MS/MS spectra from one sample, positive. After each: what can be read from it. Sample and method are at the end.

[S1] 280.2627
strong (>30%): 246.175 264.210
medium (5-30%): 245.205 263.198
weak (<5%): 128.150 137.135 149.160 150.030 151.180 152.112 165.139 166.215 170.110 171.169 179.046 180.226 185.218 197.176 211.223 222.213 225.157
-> Ion formula C18H34NO+; adduct and structure open. A better scan would help confirm this. Much of the strong signal is not assigned to this ion. RT = 6.2 min

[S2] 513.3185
strong (>30%): 495.310 [C31H43O5+ loss of H2O]
medium (5-30%): 445.248 467.332 477.329
weak (<5%): 251.071 277.102 297.190 305.083 309.137 313.186 319.211 343.224 355.187 359.178 393.259 411.343 419.297 421.291 425.256 427.368 429.257 431.253 437.317 439.249 449.427 457.182 459.335 496.084
-> Ion C31H45O6+, likely [M+H]+ of C31H44O6; structure open. A better scan would help confirm this. Confidence 0.81. RT = 6.4 min.
Candidates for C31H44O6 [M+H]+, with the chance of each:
CC(C)=CCC12OC3(O)C(CC=C(C)C)(CC(CC=C(C)C=O)C(C)(C)C3(C(=O)CC(C)C)C1=O)C2=O: 13%
none of these: 87%

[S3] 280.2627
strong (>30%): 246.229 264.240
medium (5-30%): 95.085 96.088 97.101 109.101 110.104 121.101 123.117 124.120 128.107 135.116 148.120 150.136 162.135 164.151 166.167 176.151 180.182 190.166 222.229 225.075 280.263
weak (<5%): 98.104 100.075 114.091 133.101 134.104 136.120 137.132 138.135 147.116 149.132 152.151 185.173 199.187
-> Ion formula C18H34NO+; adduct and structure open. A better scan would help confirm this. Much of the strong signal is not assigned to this ion. RT = 6.2 min

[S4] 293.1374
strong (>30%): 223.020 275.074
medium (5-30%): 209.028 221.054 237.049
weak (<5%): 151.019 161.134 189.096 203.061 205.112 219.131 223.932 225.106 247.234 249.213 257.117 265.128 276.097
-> Ion formula C16H21O5+; adduct and structure open. A better scan would help confirm this. Much of the strong signal is not assigned to this ion. RT = 6.3 min

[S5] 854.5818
strong (>30%): 133.086 [C6H13O3+] 247.205 [C17H27O+] 291.231 [C19H31O2+]
medium (5-30%): 121.064 [C8H9O+] 131.070 [C6H11O3+] 147.080 [C10H11O+] 149.096 [C10H13O+] 163.111 [C11H15O+] 165.091 [C10H13O2+] 175.096 [C8H15O4+] 177.112 [C8H17O4+] 191.107 [C12H15O2+] 193.122 [C12H17O2+] 209.117 [C12H17O3+] 273.220 [C19H29O+]
weak (<5%): 91.054 93.069 107.085 117.090 119.049 123.081 135.081 135.117 163.074 167.106 175.110 184.073 211.132 221.140 235.132 245.188 261.222 289.212 289.252 [C20H33O+] 317.246 335.256
-> Tentatively CCCCCCCCCc1ccc(OCCOCCOCCOCCOCCOCCOCCOCCOCCOCCOCCOCCOCCOCCO)cc1 or a related isomer (C43H80O15, [M+NH4]+). Likely class: Phenol ethers. Confidence 0.52. RT = 6.5 min.
Candidates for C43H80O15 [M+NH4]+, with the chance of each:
CCCCCCCCCc1ccc(OCCOCCOCCOCCOCCOCCOCCOCCOCCOCCOCCOCCOCCOCCO)cc1: 23%
CCC(C)CCC(CC)c1ccc(OCCOCCOCCOCCOCCOCCOCCOCCOCCOCCOCCOCCOCCOCCO)cc1: 4%
CCCCCCC(C)(C)c1ccc(OCCOCCOCCOCCOCCOCCOCCOCCOCCOCCOCCOCCOCCOCCO)cc1: 3%
none of these: 70%

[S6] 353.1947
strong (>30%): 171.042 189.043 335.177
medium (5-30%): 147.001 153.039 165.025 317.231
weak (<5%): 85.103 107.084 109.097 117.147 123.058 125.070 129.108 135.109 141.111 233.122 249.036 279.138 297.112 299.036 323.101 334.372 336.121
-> Ion formula C19H29O6+; adduct and structure open. A better scan would help confirm this. Much of the strong signal is not assigned to this ion. RT = 6.4 min

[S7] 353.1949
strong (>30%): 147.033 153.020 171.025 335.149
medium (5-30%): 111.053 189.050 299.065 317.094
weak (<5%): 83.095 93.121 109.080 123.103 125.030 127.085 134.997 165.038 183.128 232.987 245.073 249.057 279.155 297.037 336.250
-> Ion formula C19H29O6+; adduct and structure open. A better scan would help confirm this. Much of the strong signal is not assigned to this ion. RT = 6.2 min

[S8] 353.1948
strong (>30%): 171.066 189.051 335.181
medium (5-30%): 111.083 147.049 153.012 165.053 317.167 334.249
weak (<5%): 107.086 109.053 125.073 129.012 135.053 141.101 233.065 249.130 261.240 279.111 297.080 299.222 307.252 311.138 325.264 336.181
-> Ion formula C19H29O6+; adduct and structure open. A better scan would help confirm this. RT = 6.6 min

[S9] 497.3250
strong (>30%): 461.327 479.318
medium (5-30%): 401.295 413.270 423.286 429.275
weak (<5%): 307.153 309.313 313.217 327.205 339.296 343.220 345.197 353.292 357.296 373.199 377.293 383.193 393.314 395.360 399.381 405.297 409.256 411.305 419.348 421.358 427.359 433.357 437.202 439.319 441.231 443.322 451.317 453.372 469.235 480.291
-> Ion formula C31H45O5+; adduct and structure open. A better scan would help confirm this. RT = 6.2 min

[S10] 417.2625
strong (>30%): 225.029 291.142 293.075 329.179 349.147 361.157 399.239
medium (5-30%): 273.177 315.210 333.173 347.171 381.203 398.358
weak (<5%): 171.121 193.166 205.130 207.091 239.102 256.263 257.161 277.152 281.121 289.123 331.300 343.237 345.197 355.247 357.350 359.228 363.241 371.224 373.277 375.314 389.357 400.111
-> Ion formula C25H37O5+; adduct and structure open. A better scan would help confirm this. Much of the strong signal is not assigned to this ion. RT = 6.2 min

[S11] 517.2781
strong (>30%): 499.266 [C29H39O7+ loss of H2O]
medium (5-30%): 353.265 449.220 461.254 472.365 481.239 500.245
weak (<5%): 238.137 275.204 290.240 291.224 335.193 345.289 347.192 359.255 373.245 377.224 391.297 393.315 415.193 429.241 431.248 433.312 447.337 448.333 453.251 455.297 457.324 459.365 463.292 465.264 471.333 473.337 482.286 485.260 489.313
-> Ion formula probably C29H41O8+. Confidence 0.54. RT = 6.3 min

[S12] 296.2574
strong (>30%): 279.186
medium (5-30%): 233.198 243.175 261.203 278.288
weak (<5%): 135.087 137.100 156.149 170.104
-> Ion formula C18H34NO2+; adduct and structure open. A better scan would help confirm this. Much of the strong signal is not assigned to this ion. RT = 6.4 min

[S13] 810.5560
strong (>30%): 133.086 [C6H13O3+] 247.205 [C17H27O+] 291.231 [C19H31O2+]
medium (5-30%): 121.064 [C8H9O+] 131.070 [C6H11O3+] 147.080 [C10H11O+] 149.096 [C10H13O+] 163.111 [C11H15O+] 165.090 [C10H13O2+] 175.096 [C8H15O4+] 177.112 [C8H17O4+] 191.106 [C12H15O2+] 209.117 [C12H17O3+] 273.221 [C19H29O+] 289.252 [C20H33O+]
weak (<5%): 117.091 123.080 135.080 163.075 167.106 173.096 191.142 193.122 [C12H17O2+] 207.137 211.132 221.138 235.132 245.189 255.159 261.220 317.248 335.259
-> Tentatively CCCCCCCCCc1ccc(OCCOCCOCCOCCOCCOCCOCCOCCOCCOCCOCCOCCOCCO)cc1 or a related isomer (C41H76O14, [M+NH4]+). Likely class: Phenol ethers. Confidence 0.53. RT = 6.3 min.
Candidates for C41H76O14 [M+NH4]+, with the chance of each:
CCCCCCCCCc1ccc(OCCOCCOCCOCCOCCOCCOCCOCCOCCOCCOCCOCCOCCO)cc1: 38%
CCC(C)CCC(CC)c1ccc(OCCOCCOCCOCCOCCOCCOCCOCCOCCOCCOCCOCCOCCO)cc1: 6%
CCCCCCC(C)(C)c1ccc(OCCOCCOCCOCCOCCOCCOCCOCCOCCOCCOCCOCCOCCO)cc1: 5%
CCCCCC(C)(CC)c1ccc(OCCOCCOCCOCCOCCOCCOCCOCCOCCOCCOCCOCCOCCO)cc1: 4%
none of these: 47%

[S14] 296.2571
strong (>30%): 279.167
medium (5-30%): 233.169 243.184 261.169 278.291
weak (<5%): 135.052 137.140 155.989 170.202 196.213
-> Ion formula C18H34NO2+; adduct and structure open. A better scan would help confirm this. Much of the strong signal is not assigned to this ion. RT = 6.5 min

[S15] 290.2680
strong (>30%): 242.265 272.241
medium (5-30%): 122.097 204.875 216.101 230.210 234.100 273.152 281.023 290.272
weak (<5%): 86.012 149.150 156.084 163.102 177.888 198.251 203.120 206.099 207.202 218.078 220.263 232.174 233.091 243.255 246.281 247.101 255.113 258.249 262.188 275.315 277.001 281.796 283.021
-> Ion formula C16H36NO3+; adduct and structure open. A better scan would help confirm this. Much of the strong signal is not assigned to this ion. RT = 6.4 min

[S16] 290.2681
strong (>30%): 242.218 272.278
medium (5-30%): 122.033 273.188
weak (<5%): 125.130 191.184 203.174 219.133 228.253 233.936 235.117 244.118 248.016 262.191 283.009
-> Ion formula probably C16H36NO3+. A better scan would help confirm this. Much of the strong signal is not assigned to this ion. RT = 6.2 min

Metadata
Source given for the study: soil microbial community
Mass spectrometer: LTQ Orbitrap Velos Pro
Study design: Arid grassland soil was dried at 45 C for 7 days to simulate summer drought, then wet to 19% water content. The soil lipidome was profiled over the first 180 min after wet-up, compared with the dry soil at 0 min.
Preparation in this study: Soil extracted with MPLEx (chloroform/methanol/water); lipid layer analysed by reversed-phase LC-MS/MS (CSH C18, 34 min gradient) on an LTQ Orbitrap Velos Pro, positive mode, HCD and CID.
Sample: material: arid grassland soil; time: 20 min after wet-up; method: LC-MS/MS positive mode, reversed-phase lipidomics; treatment: rewetting with water to 19% gravimetric water
Title: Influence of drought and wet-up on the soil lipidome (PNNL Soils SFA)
